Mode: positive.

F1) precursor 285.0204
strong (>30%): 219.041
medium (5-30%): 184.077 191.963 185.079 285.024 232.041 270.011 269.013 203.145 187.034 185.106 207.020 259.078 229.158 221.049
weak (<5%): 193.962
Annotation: Tentative composition C10H10ClN4O2S+. A better scan would help confirm this. Eluted at 3.0 min.

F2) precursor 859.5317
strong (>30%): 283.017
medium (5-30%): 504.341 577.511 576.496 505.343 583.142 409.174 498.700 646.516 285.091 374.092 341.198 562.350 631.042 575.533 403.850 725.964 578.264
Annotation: Tentative composition C43H81NaO13P+. Eluted at 7.1 min.

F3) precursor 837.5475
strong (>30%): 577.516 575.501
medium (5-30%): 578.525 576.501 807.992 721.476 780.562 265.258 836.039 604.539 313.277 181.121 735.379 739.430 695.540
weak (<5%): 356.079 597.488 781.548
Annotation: Ion C43H82O13P+, likely [M+H]+ of C43H81O13P; structure open. Likely class: Glycerophospholipids. Eluted at 8.5 min.
Annotated peaks: 721.476 = C41H70O8P+; 597.488 = C32H70O7P+; 577.516 = C37H69O4+; 575.501 = C37H67O4+

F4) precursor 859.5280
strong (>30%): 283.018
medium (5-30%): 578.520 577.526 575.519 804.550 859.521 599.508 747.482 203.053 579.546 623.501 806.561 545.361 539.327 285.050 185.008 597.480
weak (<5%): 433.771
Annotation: Probably PI 34:1, C43H81O13P, as [M+Na]+. Eluted at 8.6 min.
Annotated peaks: 859.521 = precursor; 747.482 = C39H72O11P+; 579.546 = C39H72NaO+; 575.519 = C41H67O+; 545.361 = C29H54O7P+; 285.050 = C10H15NaO6P+; 283.018 = C6H13NaO9P+; 203.053 = C6H12NaO6+; 185.008 = C7H5O6+

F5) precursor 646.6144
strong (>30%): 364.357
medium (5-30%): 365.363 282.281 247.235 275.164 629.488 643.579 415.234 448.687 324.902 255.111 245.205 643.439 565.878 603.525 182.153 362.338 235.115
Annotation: Tentatively the lipid Cer 42:3;O2 (C42H79NO3, [M+H]+). Eluted at 8.9 min.
Annotated peaks: 364.357 = C24H46NO+; 182.153 = C11H20NO+

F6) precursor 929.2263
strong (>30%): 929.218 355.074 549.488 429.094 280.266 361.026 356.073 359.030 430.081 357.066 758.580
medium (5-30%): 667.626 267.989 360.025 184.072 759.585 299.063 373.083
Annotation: Reads as siloxane background ion. A better scan would help confirm this. Eluted at 8.9 min.

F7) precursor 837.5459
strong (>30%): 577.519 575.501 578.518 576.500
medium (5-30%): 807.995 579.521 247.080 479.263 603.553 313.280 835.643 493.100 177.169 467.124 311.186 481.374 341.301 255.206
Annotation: Ion C43H82O13P+, likely [M+H]+ of C43H81O13P; structure open. Likely class: Glycerophospholipids. Eluted at 9.0 min.
Annotated peaks: 603.553 = C36H75O6+; 577.519 = C37H69O4+; 575.501 = C37H67O4+; 481.374 = C25H53O8+; 479.263 = C19H44O11P+; 311.186 = C17H27O5+; 247.080 = C10H15O7+

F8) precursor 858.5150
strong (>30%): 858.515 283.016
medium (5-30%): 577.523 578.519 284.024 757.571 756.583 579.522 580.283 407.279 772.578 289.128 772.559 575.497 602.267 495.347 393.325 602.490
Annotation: Tentative composition C43H79NaO13P+. The selected precursor is its M+1 isotope peak. Eluted at 9.3 min.

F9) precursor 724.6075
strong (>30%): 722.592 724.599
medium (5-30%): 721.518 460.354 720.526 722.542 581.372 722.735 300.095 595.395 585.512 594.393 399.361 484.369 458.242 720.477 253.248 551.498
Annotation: Tentative composition C43H82NO7+. Eluted at 9.5 min.

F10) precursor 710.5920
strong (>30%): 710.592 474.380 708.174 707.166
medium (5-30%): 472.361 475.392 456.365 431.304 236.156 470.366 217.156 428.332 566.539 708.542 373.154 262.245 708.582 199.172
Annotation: Tentative composition C42H80NO7+. Eluted at 9.6 min.

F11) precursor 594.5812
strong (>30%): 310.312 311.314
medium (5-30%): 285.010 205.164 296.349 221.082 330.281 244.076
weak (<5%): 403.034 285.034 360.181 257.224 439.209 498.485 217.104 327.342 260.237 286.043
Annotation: Tentative composition C38H76NO3+. Eluted at 9.6 min.

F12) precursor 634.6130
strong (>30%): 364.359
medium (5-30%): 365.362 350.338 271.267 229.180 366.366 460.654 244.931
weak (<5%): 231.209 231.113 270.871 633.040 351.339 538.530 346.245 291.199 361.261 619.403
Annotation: Tentative composition C41H80NO3+. Eluted at 9.7 min.
Annotated peaks: 364.359 = C24H46NO+; 229.180 = C13H25O3+

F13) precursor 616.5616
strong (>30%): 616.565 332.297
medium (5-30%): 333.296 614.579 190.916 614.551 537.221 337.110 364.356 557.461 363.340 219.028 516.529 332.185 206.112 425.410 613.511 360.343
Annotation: Tentative composition C38H75NNaO3+. This ion alone may not settle the call. Eluted at 9.9 min.

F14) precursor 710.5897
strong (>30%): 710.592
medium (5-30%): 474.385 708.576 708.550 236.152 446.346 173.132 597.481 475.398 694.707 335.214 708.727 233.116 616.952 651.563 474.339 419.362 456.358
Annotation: Tentative composition C42H80NO7+. A better scan would help confirm this. Eluted at 10.0 min.

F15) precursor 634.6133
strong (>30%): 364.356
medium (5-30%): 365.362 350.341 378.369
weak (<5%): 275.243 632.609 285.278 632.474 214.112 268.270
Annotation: Probably Cer 41:2;O2, C41H79NO3, as [M+H]+. Eluted at 10.1 min.
Annotated peaks: 364.356 = C24H46NO+; 350.341 = C23H44NO+

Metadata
MS platform: maXis
Sample: run type: standard; method: C18 reversed phase, ESI, maXis Q-TOF
Data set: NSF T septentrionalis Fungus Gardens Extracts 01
